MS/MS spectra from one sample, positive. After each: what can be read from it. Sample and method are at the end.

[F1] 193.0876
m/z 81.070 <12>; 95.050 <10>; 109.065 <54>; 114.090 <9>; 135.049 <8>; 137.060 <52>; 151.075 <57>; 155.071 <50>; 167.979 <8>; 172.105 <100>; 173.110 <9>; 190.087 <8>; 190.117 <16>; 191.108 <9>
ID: Tentative composition C11H13O3+. Another ion of the same compound would help confirm this. It comes off at 5.0 min.
Peak formulas, by exact mass: 155.071: C8H11O3+ loss of C3H2; 151.075: C9H11O2+ loss of C2H2O; 137.060: C8H9O2+ loss of C3H4O; 109.065: C7H9O+ loss of C4H4O2; 95.050: C6H7O+ loss of C5H6O2; 81.070: C6H9+

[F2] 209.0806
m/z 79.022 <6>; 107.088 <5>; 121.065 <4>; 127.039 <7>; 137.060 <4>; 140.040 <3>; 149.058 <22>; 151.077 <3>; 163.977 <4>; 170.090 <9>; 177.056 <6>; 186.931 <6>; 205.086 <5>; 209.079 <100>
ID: Ion formula C9H14NaO4+; adduct and structure open. Another ion of the same compound would help confirm this. It comes off at 5.0 min.

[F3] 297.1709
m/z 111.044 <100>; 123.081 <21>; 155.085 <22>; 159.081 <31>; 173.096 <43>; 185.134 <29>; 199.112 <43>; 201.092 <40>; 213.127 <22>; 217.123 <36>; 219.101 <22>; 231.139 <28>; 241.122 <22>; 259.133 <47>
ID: Ion C16H25O5+, likely [M+H]+ of C16H24O5; structure open. This scan alone may not settle the call. It comes off at 4.9 min.
Peak formulas, by exact mass: 231.139: C15H19O2+ loss of CH6O3; 219.101: C13H15O3+ loss of C3H10O2; 217.123: C14H17O2+ loss of C2H8O3; 213.127: C15H17O+ loss of CH8O4; 199.112: C14H15O+ loss of C2H10O4; 159.081: C11H11O+; 155.085: C12H11+; 123.081: C8H11O+; 111.044: C6H7O2+
Structure candidates for C16H24O5 [M+H]+, most likely first: CC(=O)CCCC=CC1CC(O)CC1C(O)C=CC(=O)O 0.15; CC(=O)CCCCC(O)C1CCC2=C(O1)C(O)CCC2=O 0.05; something else 0.80

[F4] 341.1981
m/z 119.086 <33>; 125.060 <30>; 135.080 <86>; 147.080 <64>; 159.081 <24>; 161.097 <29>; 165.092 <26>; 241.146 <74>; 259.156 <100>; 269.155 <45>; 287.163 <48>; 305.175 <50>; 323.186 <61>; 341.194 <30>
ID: Tentative composition C18H29O6+. It comes off at 5.0 min.
Peak formulas, by exact mass: 341.194: C18H29O6+ (precursor); 323.186: C18H27O5+ loss of H2O; 305.175: C18H25O4+ loss of 2 H2O; 287.163: C18H23O3+ loss of 3 H2O; 269.155: C18H21O2+ loss of H8O4; 259.156: C13H23O5+ loss of C5H6O; 165.092: C10H13O2+; 161.097: C11H13O+; 159.081: C11H11O+; 147.080: C10H11O+; 135.080: C9H11O+; 125.060: C7H9O2+; 119.086: C9H11+

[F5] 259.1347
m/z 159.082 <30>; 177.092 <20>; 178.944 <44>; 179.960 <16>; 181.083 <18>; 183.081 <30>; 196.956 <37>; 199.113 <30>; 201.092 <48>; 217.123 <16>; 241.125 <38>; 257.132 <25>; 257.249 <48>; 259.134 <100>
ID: Tentative composition C16H19O3+. It comes off at 5.0 min.

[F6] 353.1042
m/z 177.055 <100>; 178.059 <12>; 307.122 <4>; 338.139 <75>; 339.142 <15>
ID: Tentative composition C20H17O6+. Another ion of the same compound would help confirm this. Some main peaks are unassigned, so the spectrum may be mixed. It comes off at 4.7 min.

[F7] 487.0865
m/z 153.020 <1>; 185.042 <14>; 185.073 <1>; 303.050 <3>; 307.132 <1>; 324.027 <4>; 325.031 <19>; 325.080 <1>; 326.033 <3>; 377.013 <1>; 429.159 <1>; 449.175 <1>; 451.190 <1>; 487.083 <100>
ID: Tentatively Hyperoside, O=c1c(OC2OC(CO)C(O)C(O)C2O)c(-c2ccc(O)c(O)c2)oc2cc(O)cc(O)c12 or a related isomer (C21H20O12, [M+Na]+). Likely class: Flavonoids. It comes off at 4.4 min.
Peak formulas, by exact mass: 487.083: C21H20NaO12+ (precursor); 325.031: C15H10NaO7+; 303.050: C15H11O7+; 185.042: C6H10NaO5+
Structure candidates for C21H20O12 [M+Na]+, most likely first: Hyperoside, O=c1c(OC2OC(CO)C(O)C(O)C2O)c(-c2ccc(O)c(O)c2)oc2cc(O)cc(O)c12 0.61; Isoquercitroside, O=c1c(OC2OC(C(O)CO)C(O)C2O)c(-c2ccc(O)c(O)c2)oc2cc(O)cc(O)c12 0.08; something else 0.31

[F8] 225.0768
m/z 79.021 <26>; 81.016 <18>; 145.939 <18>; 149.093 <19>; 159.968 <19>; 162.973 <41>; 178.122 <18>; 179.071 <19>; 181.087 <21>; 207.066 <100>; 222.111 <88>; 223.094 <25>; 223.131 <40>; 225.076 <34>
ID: Ion formula C11H13O5+; adduct and structure open. Some main peaks are unassigned, so the spectrum may be mixed. It comes off at 4.8 min.

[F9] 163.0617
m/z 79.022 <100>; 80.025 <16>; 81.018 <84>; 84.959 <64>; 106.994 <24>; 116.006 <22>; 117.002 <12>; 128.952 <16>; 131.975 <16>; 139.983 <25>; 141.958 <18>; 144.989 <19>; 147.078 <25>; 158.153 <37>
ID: Tentative composition C6H11O5+. This scan alone may not settle the call. Some main peaks are unassigned, so the spectrum may be mixed. It comes off at 4.6 min.

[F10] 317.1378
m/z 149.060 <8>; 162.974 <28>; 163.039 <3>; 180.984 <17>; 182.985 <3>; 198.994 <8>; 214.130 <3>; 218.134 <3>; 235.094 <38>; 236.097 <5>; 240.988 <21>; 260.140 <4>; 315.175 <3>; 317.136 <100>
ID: Tentative composition C16H22NaO5+. It comes off at 5.0 min.

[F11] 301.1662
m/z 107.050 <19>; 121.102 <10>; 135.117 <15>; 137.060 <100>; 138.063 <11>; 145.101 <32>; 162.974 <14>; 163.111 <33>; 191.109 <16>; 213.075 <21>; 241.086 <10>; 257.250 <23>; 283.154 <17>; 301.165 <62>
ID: Tentative composition C15H25O6+. It comes off at 4.8 min.
Peak formulas, by exact mass: 301.165: C15H25O6+ (precursor); 283.154: C15H23O5+ loss of H2O; 213.075: C10H13O5+ loss of C5H12O; 145.101: C11H13+; 137.060: C8H9O2+; 135.117: C10H15+; 121.102: C9H13+; 107.050: C7H7O+
Structure candidates for C15H24O6 [M+H]+, most likely first: CCC1(C2(C(=O)OC)CCCC(O)(COC(C)=O)C2)CO1 0.08; CC(=O)OCC12CCCCC1(O)CC(OC(C)=O)CC2O 0.06; something else 0.86

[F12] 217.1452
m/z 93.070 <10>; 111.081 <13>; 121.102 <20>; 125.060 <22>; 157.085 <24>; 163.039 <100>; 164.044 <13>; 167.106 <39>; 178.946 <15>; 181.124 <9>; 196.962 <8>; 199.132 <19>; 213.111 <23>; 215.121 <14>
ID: Fragments with one fitting formula: 111.081 C7H11O+. It comes off at 5.2 min.

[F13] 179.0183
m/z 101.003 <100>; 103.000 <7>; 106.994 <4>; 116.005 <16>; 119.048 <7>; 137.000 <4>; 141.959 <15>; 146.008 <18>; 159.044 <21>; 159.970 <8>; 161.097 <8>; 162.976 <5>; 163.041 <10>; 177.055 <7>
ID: Ion formula C4H12NaO2S2+; adduct and structure open. This scan alone may not settle the call. It comes off at 5.3 min.
Peak formulas, by exact mass: 101.003: C2H6NaOS+ loss of C2H6OS

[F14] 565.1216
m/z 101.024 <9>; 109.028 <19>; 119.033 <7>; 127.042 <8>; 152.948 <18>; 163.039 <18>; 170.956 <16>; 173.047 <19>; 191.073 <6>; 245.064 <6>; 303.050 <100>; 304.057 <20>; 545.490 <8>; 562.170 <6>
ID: Ion C25H25O15+, likely [M+H]+ of C25H24O15; structure open. This scan alone may not settle the call. It comes off at 5.2 min.
Peak formulas, by exact mass: 304.057: C15H12O7+•; 303.050: C15H11O7+; 163.039: C9H7O3+; 119.033: C4H7O4+; 109.028: C6H5O2+; 101.024: C4H5O3+
Structure candidates for C25H24O15 [M+H]+, most likely first: O=C(O)CC(=O)COCC1OC(Oc2c(-c3ccc(O)c(O)c3)oc3cc(O)cc(O)c3c2=O)C(O)C(O)C1O 0.07; O=C(O)CCC(=O)OCC1OC(Oc2c(-c3ccc(O)c(O)c3)oc3cc(O)cc(O)c3c2=O)C(O)C(O)C1O (in silico) 0.05; something else 0.88

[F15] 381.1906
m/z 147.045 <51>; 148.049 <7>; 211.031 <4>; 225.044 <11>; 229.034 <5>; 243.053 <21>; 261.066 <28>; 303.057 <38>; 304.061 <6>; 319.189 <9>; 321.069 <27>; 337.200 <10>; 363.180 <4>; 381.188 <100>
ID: Ion formula C18H30NaO7+; adduct and structure open. This scan alone may not settle the call. It comes off at 5.0 min.

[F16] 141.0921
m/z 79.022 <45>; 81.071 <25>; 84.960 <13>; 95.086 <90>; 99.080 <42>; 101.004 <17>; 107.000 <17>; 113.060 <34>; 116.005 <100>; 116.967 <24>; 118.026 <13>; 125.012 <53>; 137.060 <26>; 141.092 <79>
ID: Tentative composition C8H13O2+. This scan alone may not settle the call. Some main peaks are unassigned, so the spectrum may be mixed. It comes off at 4.8 min.

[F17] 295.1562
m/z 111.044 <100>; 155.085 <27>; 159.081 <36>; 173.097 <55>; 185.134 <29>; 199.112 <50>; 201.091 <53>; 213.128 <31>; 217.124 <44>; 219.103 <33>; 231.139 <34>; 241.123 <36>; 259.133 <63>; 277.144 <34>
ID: [M+H]+ of C16H22O5; best candidate, uncertain: CC(=O)CCCC=CC1CC(=O)CC1C(O)C=CC(=O)O. It comes off at 4.9 min.
Peak formulas, by exact mass: 277.144: C16H21O4+ loss of H2O; 259.133: C16H19O3+ loss of 2 H2O; 241.123: C16H17O2+ loss of 3 H2O; 231.139: C15H19O2+ loss of CH2O2 + H2O; 219.103: C13H15O3+ loss of C3H8O2; 217.124: C14H17O2+ loss of C2H6O3; 213.128: C15H17O+ loss of CH6O4; 201.091: C13H13O2+ loss of C3H10O3; 199.112: C14H15O+ loss of C2H8O4; 185.134: C14H17+; 173.097: C12H13O+; 159.081: C11H11O+; 155.085: C12H11+; 111.044: C6H7O2+
Structure candidates for C16H22O5 [M+H]+, most likely first: CC(=O)CCCC=CC1CC(=O)CC1C(O)C=CC(=O)O 0.54; something else 0.46

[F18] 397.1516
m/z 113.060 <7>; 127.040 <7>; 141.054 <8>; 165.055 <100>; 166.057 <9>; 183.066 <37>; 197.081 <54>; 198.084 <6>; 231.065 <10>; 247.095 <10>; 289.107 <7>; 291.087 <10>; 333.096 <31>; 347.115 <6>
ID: Tentative composition C19H25O9+. Likely class: Benzene and substituted derivatives. It comes off at 5.4 min.
Peak formulas, by exact mass: 347.115: C18H19O7+ loss of CH6O2; 333.096: C17H17O7+ loss of C2H8O2; 291.087: C15H15O6+; 289.107: C16H17O5+; 231.065: C13H11O4+; 197.081: C10H13O4+; 183.066: C9H11O4+; 165.055: C9H9O3+; 141.054: C7H9O3+; 113.060: C6H9O2+

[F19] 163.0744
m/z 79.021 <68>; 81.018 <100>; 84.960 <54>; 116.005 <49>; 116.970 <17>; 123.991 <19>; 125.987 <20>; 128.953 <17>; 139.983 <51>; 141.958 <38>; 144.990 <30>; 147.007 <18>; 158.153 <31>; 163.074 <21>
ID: Tentative composition C8H12NaO2+. Another ion of the same compound would help confirm this. Some main peaks are unassigned, so the spectrum may be mixed. It comes off at 4.9 min.

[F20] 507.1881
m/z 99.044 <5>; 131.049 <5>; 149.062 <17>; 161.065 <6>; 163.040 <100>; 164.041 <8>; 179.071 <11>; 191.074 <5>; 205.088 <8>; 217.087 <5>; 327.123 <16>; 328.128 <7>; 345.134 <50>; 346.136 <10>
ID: Neutral losses: C6H10O5 to 345.134, C6H12O6 to 327.123. Fragments with one fitting formula: 99.044 C5H7O2+. It comes off at 4.4 min.

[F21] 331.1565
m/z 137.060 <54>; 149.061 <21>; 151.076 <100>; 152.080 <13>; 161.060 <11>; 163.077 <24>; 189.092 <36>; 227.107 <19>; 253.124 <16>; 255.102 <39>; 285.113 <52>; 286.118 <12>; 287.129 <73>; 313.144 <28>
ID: Ion C19H23O5+, likely [M+H]+ of C19H22O5; structure open. It comes off at 4.4 min.
Peak formulas, by exact mass: 313.144: C19H21O4+ loss of H2O; 287.129: C17H19O4+ loss of C2H4O; 285.113: C17H17O4+ loss of C2H6O; 255.102: C16H15O3+ loss of C3H8O2; 227.107: C15H15O2+; 189.092: C12H13O2+; 161.060: C10H9O2+; 151.076: C9H11O2+; 149.061: C9H9O2+; 137.060: C8H9O2+

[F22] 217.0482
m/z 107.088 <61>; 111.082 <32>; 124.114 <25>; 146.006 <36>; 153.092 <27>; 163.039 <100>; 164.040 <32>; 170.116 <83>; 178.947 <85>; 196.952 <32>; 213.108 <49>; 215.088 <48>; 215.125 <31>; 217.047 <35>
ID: Tentative composition C10H10NaO4+. Some main peaks are unassigned, so the spectrum may be mixed. It comes off at 5.3 min.

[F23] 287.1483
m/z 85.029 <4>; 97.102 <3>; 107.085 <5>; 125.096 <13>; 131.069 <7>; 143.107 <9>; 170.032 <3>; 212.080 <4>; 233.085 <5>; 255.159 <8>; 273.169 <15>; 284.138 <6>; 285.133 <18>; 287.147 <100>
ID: Ion formula C12H24NaO6+; adduct and structure open. Another ion of the same compound would help confirm this. It comes off at 4.6 min.

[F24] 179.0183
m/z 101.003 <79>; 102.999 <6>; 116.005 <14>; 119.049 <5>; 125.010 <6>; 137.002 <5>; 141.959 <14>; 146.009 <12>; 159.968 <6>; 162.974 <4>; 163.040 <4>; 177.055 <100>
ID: Ion formula C4H12NaO2S2+; adduct and structure open. This scan alone may not settle the call. Some main peaks are unassigned, so the spectrum may be mixed. It comes off at 4.7 min.

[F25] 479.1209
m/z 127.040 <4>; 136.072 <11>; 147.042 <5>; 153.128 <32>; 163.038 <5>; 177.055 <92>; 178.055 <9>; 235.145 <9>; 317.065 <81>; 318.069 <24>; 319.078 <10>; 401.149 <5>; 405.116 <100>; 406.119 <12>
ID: Neutral losses: C6H10O5 to 317.065. Fragments with one fitting formula: 153.128 C10H17O+. It comes off at 4.5 min.

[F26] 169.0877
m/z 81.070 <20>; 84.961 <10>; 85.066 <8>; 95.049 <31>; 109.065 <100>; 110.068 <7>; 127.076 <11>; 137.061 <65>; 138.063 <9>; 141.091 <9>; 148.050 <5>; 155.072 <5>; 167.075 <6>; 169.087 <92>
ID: Ion C9H13O3+, likely [M+H]+ of C9H12O3; structure open. This scan alone may not settle the call. It comes off at 5.0 min.
Peak formulas, by exact mass: 169.087: C9H13O3+ (precursor); 141.091: C8H13O2+ loss of CO; 127.076: C7H11O2+ loss of C2H2O; 109.065: C7H9O+ loss of C2H4O2; 95.049: C6H7O+ loss of C3H6O2; 81.070: C6H9+ loss of C3H4O3

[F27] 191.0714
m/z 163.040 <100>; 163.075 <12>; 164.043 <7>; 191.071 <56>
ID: Likely calcium adduct ion: CaC5H15N2O3+. It comes off at 5.3 min.

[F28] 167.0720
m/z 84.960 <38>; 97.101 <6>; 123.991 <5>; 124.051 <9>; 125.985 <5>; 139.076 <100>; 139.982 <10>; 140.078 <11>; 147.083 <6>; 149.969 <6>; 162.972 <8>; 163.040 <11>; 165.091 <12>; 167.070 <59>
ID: Ion formula C9H11O3+; adduct and structure open. This scan alone may not settle the call. It comes off at 4.7 min.
Peak formulas, by exact mass: 167.070: C9H11O3+ (precursor); 139.076: C8H11O2+ loss of CO
Structure candidates for C9H10O3 [M+H]+, most likely first: 2,3-Dimethoxybenzaldehyde, COc1cccc(C=O)c1OC 0.24; 3,5-Dimethoxybenzaldehyde, COc1cc(C=O)cc(OC)c1 0.14; 2,4-Dimethoxybenzaldehyde, COc1ccc(C=O)c(OC)c1 0.13; 3,4-Dimethoxybenzaldehyde, COc1ccc(C=O)cc1OC 0.07; something else 0.42

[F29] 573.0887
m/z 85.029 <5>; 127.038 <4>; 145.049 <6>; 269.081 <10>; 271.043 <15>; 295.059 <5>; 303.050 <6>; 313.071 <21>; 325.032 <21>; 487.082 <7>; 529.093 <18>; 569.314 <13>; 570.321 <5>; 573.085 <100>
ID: Likely Quercetin 3-O-malonylglucoside, O=C(O)CC(=O)OCC1OC(Oc2c(-c3ccc(O)c(O)c3)oc3cc(O)cc(O)c3c2=O)C(O)C(O)C1O or a close isomer (C24H22O15, [M+Na]+). Likely class: Flavonoids. It comes off at 4.6 min.
Peak formulas, by exact mass: 573.085: C24H22NaO15+ (precursor); 325.032: C15H10NaO7+; 313.071: C17H13O6+; 303.050: C15H11O7+; 271.043: C9H12NaO8+; 269.081: C16H13O4+; 145.049: C6H9O4+; 127.038: C6H7O3+; 85.029: C4H5O2+
Structure candidates for C24H22O15 [M+Na]+, most likely first: O=C(O)CC(=O)OC1C(O)C(CO)OC(Oc2c(-c3ccc(O)c(O)c3)oc3cc(O)cc(O)c3c2=O)C1O 0.10; Quercetin 3-O-malonylglucoside, O=C(O)CC(=O)OCC1OC(Oc2c(-c3ccc(O)c(O)c3)oc3cc(O)cc(O)c3c2=O)C(O)C(O)C1O 0.06; O=C(O)CC(=O)OC1C(Oc2c(-c3ccc(O)c(O)c3)oc3cc(O)cc(O)c3c2=O)OC(CO)C(O)C1O 0.04; something else 0.80

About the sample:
MS platform: Maxis II HD Bruker q-TOF
Study design: A spectral library dataset of NIH natural products plate 15 acquired with different MS/MS precursor filtering (isolation) windows from 0.5 to 10 Da. The design tests how window width affects acquisition; blanks are included.
Method: filtering window 9 Da
Material: NIH natural products library plate 15
Dataset: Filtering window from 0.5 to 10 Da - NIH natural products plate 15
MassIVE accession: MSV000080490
